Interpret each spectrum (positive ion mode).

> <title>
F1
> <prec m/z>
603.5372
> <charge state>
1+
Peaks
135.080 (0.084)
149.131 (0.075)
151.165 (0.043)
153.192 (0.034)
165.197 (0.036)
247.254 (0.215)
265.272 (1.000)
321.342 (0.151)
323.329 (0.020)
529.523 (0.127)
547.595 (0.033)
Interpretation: Ion formula probably C39H71O4+. A better scan would help confirm this. Some main peaks are unassigned, so the spectrum may be mixed. It comes off at 21.3 min.

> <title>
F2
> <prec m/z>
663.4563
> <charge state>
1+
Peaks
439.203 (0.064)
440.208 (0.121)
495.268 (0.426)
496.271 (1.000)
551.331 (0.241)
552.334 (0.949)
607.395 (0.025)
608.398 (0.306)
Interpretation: [M+H]+ of C42H63O4P, probably Tris(2,4-di-tert-butylphenyl)phosphate, CC(C)(C)c1ccc(OP(=O)(Oc2ccc(C(C)(C)C)cc2C(C)(C)C)Oc2ccc(C(C)(C)C)cc2C(C)(C)C)c(C(C)(C)C)c1. It comes off at 21.5 min.

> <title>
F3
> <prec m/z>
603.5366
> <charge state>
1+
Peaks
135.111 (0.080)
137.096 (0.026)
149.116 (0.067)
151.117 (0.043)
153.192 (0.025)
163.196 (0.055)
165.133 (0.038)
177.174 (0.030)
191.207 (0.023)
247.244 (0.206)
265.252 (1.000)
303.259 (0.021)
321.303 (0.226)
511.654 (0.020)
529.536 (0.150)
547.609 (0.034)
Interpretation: The ion is C39H71O4+. A better scan would help confirm this. It comes off at 21.1 min.

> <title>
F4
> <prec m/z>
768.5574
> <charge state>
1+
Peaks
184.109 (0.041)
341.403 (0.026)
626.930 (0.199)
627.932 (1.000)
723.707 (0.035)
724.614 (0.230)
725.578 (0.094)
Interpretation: Ion formula probably C43H79NO8P+. Some main peaks are unassigned, so the spectrum may be mixed. It comes off at 21.2 min.

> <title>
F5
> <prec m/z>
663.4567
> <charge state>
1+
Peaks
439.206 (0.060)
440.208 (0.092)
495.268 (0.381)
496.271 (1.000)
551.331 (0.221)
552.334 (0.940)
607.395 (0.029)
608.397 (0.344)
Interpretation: [M+H]+ of C42H63O4P, probably Tris(2,4-di-tert-butylphenyl)phosphate, CC(C)(C)c1ccc(OP(=O)(Oc2ccc(C(C)(C)C)cc2C(C)(C)C)Oc2ccc(C(C)(C)C)cc2C(C)(C)C)c(C(C)(C)C)c1. It comes off at 21.3 min.

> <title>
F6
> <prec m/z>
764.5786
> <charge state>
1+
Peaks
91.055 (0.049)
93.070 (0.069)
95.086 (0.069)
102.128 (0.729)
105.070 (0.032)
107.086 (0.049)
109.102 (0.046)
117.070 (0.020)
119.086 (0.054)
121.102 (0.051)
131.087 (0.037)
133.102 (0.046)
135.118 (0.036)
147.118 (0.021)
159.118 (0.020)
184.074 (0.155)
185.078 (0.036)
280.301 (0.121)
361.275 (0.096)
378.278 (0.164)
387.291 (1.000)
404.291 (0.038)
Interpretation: Fragments with one fitting formula: 121.102 C9H13+, 119.086 C9H11+, 102.128 C6H16N+, 95.086 C7H11+, 93.070 C7H9+. Formula: undetermined. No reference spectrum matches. It comes off at 21.3 min.

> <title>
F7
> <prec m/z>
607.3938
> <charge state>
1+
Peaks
383.143 (0.025)
439.206 (0.252) C26H32O4P+
495.269 (1.000) C30H40O4P+
551.332 (0.259) C34H48O4P+
Interpretation: Ion C38H56O4P+, likely [M+H]+ of C38H55O4P; structure open. Class: Organic phosphoric acids and derivatives. It comes off at 21.4 min.
Structure candidates for C38H55O4P [M+H]+, most likely first: CC(C)(C)c1ccc(OP(=O)(Oc2ccc(C(C)(C)C)cc2C(C)(C)C)Oc2ccc(C(C)(C)C)cc2C(C)(C)C)cc1 (in silico): 0.16; (2-tert-butylphenyl) bis(2,4-ditert-butylphenyl) phosphate, CC(C)(C)c1ccc(OP(=O)(Oc2ccccc2C(C)(C)C)Oc2ccc(C(C)(C)C)cc2C(C)(C)C)c(C(C)(C)C)c1: 0.04; none of these: 0.80

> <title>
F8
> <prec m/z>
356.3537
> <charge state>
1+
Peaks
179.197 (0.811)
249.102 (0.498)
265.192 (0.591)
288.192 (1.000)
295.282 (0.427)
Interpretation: The ion is C22H46NO2+. Some main peaks are unassigned, so the spectrum may be mixed. It comes off at 21.4 min.

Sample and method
Organism: Homo sapiens
Instrument: LTQ Orbitrap Velos
Time: 48 h
Treatment: viral protein NSP11 plasmid
Strain: HEK293T
Material: cells
Study: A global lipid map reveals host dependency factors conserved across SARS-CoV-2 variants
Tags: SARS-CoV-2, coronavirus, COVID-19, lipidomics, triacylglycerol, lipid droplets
